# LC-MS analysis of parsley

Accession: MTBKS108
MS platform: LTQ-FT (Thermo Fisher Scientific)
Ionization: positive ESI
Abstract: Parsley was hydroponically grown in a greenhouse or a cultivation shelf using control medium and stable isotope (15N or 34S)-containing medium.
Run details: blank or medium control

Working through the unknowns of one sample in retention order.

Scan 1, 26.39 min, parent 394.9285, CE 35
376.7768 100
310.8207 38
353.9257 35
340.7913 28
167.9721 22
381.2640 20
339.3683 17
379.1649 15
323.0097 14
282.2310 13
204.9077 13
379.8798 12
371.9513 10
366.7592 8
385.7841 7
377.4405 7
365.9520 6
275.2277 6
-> Reads as inorganic or metal-containing ion. Estimated probability 0.65. The spectrum may be mixed.

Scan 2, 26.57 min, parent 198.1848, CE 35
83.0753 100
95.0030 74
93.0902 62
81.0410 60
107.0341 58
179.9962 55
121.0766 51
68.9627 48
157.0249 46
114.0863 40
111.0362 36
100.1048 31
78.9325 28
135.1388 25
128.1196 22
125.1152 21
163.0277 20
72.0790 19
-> Tentative composition C12H24NO+. Much of the strong signal is not assigned to this ion.

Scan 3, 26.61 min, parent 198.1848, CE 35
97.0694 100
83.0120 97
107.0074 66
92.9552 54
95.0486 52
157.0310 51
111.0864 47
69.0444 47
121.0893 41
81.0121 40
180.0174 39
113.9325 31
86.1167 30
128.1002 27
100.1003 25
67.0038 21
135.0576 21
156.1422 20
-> Tentative composition C12H24NO+. Much of the strong signal is not assigned to this ion.

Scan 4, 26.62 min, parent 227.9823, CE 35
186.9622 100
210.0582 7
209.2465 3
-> Reads as inorganic or metal-containing ion. Estimated probability 0.65.

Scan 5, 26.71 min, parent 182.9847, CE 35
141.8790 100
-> Reads as inorganic or metal-containing ion. Estimated probability 0.65.

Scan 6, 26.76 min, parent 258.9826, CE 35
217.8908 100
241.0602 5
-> Tentative composition C7H8BrN4O2+. Much of the strong signal is not assigned to this ion.

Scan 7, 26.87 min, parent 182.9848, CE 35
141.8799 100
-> Reads as inorganic or metal-containing ion. Estimated probability 0.65.

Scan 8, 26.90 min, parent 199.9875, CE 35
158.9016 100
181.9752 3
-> Reads as inorganic or metal-containing ion. Estimated probability 0.65. The spectrum may be mixed.

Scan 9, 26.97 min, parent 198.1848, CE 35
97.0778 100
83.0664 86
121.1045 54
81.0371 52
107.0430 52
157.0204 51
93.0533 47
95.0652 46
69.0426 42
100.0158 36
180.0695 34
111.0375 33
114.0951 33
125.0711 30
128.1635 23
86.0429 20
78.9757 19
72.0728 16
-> Formula: undetermined. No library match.

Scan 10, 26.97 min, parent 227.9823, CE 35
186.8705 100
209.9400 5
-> Reads as inorganic or metal-containing ion. Estimated probability 0.65. The spectrum may be mixed.

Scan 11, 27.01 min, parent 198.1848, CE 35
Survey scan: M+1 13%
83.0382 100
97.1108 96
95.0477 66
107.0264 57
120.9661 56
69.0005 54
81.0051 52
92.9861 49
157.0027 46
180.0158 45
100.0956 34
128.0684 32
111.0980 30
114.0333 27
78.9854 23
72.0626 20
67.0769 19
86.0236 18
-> Formula: undetermined. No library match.

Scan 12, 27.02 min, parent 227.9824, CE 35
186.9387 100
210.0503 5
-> Reads as inorganic or metal-containing ion. Estimated probability 0.65.

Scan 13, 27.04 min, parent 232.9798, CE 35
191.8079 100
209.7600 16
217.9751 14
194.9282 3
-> Reads as inorganic or metal-containing ion. This scan alone may not settle the call. Estimated probability 0.78.

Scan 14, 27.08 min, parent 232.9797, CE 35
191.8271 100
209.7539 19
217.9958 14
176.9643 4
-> Reads as inorganic or metal-containing ion. Estimated probability 0.80.

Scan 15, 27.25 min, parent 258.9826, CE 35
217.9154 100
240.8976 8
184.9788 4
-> Tentative composition C7H8BrN4O2+. Much of the strong signal is not assigned to this ion.

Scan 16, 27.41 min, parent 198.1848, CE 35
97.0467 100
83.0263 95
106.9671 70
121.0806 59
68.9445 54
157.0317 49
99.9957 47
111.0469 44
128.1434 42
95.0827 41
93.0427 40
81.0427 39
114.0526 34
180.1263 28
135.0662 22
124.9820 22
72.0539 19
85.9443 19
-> Tentative composition C12H24NO+. Much of the strong signal is not assigned to this ion.

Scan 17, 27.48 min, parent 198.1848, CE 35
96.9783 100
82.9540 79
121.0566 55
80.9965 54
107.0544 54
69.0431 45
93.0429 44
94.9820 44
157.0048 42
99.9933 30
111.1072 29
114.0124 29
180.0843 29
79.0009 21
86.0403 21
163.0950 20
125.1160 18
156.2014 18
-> Tentative composition C12H24NO+. Much of the strong signal is not assigned to this ion. The spectrum may be mixed.

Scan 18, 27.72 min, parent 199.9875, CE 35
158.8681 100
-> Reads as inorganic or metal-containing ion. Estimated probability 0.65.

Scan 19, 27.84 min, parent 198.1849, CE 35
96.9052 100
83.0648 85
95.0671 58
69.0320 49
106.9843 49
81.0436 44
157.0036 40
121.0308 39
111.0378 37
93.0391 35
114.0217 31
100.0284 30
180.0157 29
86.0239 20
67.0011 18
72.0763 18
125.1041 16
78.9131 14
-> Tentative composition C12H24NO+. Much of the strong signal is not assigned to this ion.

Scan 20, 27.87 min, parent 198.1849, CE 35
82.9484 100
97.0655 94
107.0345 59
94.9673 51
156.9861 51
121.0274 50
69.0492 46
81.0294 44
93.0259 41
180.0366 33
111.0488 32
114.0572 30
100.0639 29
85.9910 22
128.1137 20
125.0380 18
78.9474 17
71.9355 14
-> Tentative composition C12H24NO+. Much of the strong signal is not assigned to this ion.

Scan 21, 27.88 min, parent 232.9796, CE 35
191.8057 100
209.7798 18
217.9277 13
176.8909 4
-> Reads as inorganic or metal-containing ion. Estimated probability 0.65.

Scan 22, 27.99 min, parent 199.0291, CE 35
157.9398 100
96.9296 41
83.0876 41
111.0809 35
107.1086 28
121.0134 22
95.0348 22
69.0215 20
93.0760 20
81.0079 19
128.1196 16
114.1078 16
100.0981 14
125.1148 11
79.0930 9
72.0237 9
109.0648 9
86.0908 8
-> Small ions: 95.0348 C3H3N4+. Formula: undetermined. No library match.

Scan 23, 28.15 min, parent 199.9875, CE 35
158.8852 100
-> Reads as inorganic or metal-containing ion. Estimated probability 0.65.

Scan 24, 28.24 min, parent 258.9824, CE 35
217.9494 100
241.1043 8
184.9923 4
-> Tentative composition C7H8BrN4O2+. Much of the strong signal is not assigned to this ion.

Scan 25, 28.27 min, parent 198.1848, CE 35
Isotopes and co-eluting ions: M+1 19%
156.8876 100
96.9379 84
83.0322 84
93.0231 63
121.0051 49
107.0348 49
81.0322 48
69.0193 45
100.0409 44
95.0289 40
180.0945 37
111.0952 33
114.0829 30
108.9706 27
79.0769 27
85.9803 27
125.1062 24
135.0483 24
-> Tentative composition C12H24NO+. Much of the strong signal is not assigned to this ion.
